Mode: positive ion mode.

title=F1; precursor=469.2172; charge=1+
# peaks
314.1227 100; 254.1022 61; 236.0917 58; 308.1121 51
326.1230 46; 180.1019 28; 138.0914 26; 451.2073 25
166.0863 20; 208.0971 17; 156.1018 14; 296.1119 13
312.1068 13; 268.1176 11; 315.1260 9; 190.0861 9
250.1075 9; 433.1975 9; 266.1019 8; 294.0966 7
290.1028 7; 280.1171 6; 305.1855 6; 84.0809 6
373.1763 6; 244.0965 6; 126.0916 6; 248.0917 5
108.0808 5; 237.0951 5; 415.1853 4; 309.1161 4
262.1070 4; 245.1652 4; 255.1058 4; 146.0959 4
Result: Neutral losses: H2O to 451.2073. Likely formula C22H32N2O9 ([M+H]+, ion C22H33N2O9+). Estimated probability 0.76. It comes off at 3.2 min.

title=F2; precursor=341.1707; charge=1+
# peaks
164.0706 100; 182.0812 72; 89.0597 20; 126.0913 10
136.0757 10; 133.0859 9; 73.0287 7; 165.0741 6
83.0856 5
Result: Ion formula probably C16H25N2O6+. This spectrum alone may not be enough to confirm it. Estimated probability 0.55. It comes off at 3.2 min.

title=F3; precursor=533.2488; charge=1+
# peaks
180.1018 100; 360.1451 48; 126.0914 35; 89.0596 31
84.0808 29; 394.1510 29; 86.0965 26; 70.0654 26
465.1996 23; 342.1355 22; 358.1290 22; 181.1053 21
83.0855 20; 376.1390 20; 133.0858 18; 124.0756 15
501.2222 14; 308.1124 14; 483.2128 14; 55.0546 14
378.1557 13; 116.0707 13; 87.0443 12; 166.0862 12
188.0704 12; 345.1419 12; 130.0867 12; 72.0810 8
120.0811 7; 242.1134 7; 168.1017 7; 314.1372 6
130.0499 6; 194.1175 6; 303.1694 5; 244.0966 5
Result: Neutral losses: CH4O to 501.2222. By mass alone: 126.0914 C7H12NO+, 116.0707 C5H10NO2+, 89.0596 C4H9O2+, 86.0965 C5H12N+, 84.0808 C5H10N+, 83.0855 C6H11+, 70.0654 C4H8N+, 55.0546 C4H7+. Candidate ion formulas, none certain: C27H37N2O9+, score 0.28. It comes off at 3.2 min.

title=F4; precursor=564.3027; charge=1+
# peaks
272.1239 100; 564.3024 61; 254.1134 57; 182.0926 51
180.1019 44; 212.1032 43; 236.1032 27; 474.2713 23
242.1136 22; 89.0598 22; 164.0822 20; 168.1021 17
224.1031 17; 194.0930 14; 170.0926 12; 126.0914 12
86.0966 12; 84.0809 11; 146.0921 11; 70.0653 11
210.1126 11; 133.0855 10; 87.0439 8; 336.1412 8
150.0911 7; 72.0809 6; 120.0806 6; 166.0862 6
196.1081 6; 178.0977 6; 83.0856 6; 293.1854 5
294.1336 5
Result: By mass alone: 146.0921 C5H12N3O2+, 126.0914 C7H12NO+, 89.0598 C4H9O2+, 87.0439 C4H7O2+, 86.0966 C5H12N+, 84.0809 C5H10N+, 72.0809 C4H10N+, 70.0653 C4H8N+. Candidate ion formulas, none certain: C27H42N5O8+, score 0.26. It comes off at 3.3 min.

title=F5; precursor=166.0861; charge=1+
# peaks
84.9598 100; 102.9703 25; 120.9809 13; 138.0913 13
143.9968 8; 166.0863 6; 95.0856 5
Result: Neutral losses: CO to 138.0913. Ion formula C9H12NO2+; adduct and structure open. Much of the strong signal is not assigned to this ion. It comes off at 3.3 min.

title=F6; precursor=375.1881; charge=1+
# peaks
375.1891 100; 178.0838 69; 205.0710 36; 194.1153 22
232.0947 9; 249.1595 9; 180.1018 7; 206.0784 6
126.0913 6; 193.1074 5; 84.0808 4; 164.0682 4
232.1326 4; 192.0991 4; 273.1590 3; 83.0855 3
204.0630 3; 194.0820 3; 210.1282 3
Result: Ion formula probably C18H28N2NaO5+. Estimated probability 0.66. It comes off at 3.4 min.

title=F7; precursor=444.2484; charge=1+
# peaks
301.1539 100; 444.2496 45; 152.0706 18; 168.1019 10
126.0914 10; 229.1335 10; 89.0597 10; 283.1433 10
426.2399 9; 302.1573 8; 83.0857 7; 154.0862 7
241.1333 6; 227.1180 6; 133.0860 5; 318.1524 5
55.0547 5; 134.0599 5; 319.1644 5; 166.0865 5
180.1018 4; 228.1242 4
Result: Likely formula C24H33N3O5 ([M+H]+, ion C24H34N3O5+). Likely class: Tetrapyrroles and derivatives. Estimated probability 0.89. It comes off at 3.4 min.

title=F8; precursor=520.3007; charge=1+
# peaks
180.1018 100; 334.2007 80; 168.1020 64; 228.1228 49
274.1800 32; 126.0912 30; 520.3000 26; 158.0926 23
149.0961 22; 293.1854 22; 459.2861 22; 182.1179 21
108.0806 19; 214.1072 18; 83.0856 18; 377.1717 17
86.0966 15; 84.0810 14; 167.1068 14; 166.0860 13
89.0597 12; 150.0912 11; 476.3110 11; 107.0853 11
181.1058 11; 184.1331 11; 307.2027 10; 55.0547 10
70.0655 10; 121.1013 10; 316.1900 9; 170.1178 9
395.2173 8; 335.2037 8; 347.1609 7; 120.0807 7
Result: Neutral losses: CO2 to 476.3110. By mass alone: 149.0961 C10H13O+, 108.0806 C7H10N+, 107.0853 C8H11+, 89.0597 C4H9O2+, 86.0966 C5H12N+, 84.0810 C5H10N+, 83.0856 C6H11+, 55.0547 C4H7+. Candidate ion formulas, none certain: C27H42N3O7+, score 0.21. It comes off at 3.5 min.

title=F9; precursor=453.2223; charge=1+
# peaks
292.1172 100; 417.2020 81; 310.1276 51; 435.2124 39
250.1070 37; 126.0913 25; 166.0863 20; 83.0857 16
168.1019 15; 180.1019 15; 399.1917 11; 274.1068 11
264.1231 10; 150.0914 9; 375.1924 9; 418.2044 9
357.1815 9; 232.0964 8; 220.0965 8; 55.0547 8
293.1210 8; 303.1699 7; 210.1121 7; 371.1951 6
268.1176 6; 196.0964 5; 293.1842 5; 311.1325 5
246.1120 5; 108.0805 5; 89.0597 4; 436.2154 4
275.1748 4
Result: Neutral losses: H2O to 435.2124, 2 H2O to 417.2020, 3 H2O to 399.1917. Ion formula probably C22H33N2O8+. Estimated probability 0.61. It comes off at 3.5 min.

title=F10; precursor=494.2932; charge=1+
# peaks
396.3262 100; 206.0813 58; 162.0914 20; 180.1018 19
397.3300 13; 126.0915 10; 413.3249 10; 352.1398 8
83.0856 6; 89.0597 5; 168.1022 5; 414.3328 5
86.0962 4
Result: Ion formula probably C27H44NO5S+. Estimated probability 0.78. It comes off at 3.6 min.

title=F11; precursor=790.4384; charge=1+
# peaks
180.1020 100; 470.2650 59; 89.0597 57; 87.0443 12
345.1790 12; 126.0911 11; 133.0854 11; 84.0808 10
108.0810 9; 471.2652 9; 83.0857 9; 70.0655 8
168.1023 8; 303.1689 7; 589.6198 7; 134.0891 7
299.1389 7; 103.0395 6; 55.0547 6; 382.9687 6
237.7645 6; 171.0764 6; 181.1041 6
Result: By mass alone: 108.0810 C7H10N+, 103.0395 C4H7O3+, 89.0597 C4H9O2+, 87.0443 C4H7O2+, 84.0808 C5H10N+, 83.0857 C6H11+, 70.0655 C4H8N+, 55.0547 C4H7+. It comes off at 3.7 min.

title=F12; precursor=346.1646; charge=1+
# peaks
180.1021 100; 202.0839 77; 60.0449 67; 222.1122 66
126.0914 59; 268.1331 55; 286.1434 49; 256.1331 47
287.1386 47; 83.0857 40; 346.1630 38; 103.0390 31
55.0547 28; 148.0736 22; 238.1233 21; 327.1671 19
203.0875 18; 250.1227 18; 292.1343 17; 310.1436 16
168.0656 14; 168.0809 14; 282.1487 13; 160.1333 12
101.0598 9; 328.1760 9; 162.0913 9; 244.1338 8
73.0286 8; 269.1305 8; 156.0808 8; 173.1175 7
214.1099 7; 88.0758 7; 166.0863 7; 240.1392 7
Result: Neutral losses: 2 H2O to 310.1436, 3 H2O to 292.1343, C2H4O2 to 286.1434, CH2O2 + H2O to 282.1487. Ion formula probably C19H24NO5+. Estimated probability 0.81. It comes off at 3.8 min.
Possible structures for C19H25NO6 [M+H-H2O]+ (probability): CC(=O)OCC12CCC(C)=CC1OC1C3(O)N=C(C)OC3C2(C)C12CO2, p=0.30; not listed, p=0.70

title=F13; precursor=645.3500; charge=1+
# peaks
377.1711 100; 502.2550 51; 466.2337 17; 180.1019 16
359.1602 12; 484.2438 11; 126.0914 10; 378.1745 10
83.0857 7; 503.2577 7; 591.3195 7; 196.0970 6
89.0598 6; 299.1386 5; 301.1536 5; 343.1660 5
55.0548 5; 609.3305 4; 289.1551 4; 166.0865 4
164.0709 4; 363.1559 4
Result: Likely formula C33H48N4O9 ([M+H]+, ion C33H49N4O9+). Estimated probability 0.76. It comes off at 3.8 min.

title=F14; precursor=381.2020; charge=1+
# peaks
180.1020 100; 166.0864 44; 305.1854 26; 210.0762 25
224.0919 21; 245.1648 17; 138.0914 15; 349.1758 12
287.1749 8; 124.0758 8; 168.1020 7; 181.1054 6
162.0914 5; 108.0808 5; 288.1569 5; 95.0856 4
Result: Neutral losses: CH4O to 349.1758. By mass alone: 138.0914 C8H12NO+, 124.0758 C7H10NO+. Candidate ion formulas, none certain: C19H29N2O6+, score 0.51. It comes off at 3.8 min.

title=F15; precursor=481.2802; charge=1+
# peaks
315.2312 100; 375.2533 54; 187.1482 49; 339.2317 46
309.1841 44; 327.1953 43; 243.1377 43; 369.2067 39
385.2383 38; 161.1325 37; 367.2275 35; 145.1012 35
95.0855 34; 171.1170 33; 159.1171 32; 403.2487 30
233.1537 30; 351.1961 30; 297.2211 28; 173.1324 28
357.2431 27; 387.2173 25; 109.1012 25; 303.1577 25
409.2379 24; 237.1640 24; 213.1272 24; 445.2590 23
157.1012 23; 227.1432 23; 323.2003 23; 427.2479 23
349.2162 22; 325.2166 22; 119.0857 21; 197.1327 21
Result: Neutral losses: 2 H2O to 445.2590, 3 H2O to 427.2479. Ion formula probably C26H41O8+. Estimated probability 0.76. It comes off at 3.9 min.

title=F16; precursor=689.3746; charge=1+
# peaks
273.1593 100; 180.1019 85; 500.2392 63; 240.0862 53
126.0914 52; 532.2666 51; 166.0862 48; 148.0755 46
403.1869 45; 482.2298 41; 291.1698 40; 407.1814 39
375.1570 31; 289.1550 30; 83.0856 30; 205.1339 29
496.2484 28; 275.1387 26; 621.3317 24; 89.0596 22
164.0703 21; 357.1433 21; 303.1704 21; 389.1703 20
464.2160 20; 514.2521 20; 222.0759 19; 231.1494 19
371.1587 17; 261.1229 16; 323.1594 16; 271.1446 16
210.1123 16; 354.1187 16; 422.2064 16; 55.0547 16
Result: By mass alone: 126.0914 C7H12NO+, 89.0596 C4H9O2+, 83.0856 C6H11+, 55.0547 C4H7+. It comes off at 3.9 min.

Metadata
Sample origin: Homo sapiens
Acquired on: Q Exactive
Method: C18 RP UHPLC positive, Q Exactive
Treatment: stored dry (no buffer)
Material: stool
Title: Neurogerm Core buffer-stored samples.
